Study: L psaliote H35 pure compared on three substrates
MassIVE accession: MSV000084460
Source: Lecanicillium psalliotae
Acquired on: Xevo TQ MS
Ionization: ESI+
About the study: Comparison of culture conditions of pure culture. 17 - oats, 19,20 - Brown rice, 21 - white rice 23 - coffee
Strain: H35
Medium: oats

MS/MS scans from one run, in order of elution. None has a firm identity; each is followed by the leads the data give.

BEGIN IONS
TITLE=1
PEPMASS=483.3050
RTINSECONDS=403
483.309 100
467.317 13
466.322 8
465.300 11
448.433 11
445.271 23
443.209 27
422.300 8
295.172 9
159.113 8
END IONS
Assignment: Low-mass fragments fit 159.113 C7H15N2O2+. Formula: undetermined. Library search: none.

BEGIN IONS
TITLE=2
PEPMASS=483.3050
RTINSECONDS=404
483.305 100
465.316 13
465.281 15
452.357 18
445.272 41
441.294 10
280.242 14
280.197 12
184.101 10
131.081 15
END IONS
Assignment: Precursor loses C2H2O to 441.294. Low-mass fragments fit 131.081 C5H11N2O2+. Formula: undetermined. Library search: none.

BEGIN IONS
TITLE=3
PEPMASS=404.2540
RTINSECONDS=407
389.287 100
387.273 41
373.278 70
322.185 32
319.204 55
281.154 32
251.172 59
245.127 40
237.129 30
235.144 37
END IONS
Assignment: Formula: undetermined. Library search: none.

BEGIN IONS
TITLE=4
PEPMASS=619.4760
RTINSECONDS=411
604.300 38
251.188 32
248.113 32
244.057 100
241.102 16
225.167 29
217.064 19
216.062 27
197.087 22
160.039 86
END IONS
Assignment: Formula: undetermined. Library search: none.

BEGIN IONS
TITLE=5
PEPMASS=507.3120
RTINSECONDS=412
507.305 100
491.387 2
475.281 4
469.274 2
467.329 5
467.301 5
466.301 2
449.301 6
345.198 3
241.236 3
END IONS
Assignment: Formula: undetermined. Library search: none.

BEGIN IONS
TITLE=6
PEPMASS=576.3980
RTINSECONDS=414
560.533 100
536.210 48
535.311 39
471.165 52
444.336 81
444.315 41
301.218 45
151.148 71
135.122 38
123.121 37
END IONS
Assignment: Low-mass fragments fit 151.148 C11H19+. Formula: undetermined. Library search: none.

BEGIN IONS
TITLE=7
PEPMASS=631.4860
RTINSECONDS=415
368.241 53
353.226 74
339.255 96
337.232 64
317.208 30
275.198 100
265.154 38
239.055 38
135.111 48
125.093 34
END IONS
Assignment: Formula: undetermined. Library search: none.

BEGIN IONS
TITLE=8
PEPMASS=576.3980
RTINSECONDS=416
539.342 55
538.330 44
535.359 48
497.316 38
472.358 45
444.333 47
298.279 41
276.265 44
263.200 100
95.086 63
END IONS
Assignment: Low-mass fragments fit 95.086 C7H11+. Formula: undetermined. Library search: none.

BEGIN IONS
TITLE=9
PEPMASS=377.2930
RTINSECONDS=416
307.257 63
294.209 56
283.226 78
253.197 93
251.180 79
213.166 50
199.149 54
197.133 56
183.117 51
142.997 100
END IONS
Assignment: Formula: undetermined. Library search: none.

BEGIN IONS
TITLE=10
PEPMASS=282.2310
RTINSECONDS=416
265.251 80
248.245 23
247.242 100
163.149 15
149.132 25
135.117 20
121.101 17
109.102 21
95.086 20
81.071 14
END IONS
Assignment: Formula: undetermined. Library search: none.

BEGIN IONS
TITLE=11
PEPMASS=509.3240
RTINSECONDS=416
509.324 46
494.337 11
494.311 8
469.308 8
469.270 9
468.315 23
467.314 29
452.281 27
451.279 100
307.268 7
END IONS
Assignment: Precursor loses C2H2O to 467.314. Formula: undetermined. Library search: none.

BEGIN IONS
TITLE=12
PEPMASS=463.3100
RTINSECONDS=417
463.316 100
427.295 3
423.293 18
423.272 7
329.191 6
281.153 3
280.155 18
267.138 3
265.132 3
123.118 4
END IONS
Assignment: Formula: undetermined. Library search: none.

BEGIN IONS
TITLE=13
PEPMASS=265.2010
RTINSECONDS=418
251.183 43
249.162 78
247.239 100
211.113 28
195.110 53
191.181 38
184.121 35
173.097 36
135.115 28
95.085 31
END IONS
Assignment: Formula: undetermined. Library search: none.

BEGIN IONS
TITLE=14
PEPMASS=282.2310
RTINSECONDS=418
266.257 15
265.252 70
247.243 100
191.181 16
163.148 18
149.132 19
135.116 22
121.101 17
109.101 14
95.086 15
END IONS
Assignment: Formula: undetermined. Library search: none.

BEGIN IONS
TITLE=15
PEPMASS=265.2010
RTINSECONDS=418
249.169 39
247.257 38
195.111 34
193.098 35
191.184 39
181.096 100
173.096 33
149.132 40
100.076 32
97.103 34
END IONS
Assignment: Formula: undetermined. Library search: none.
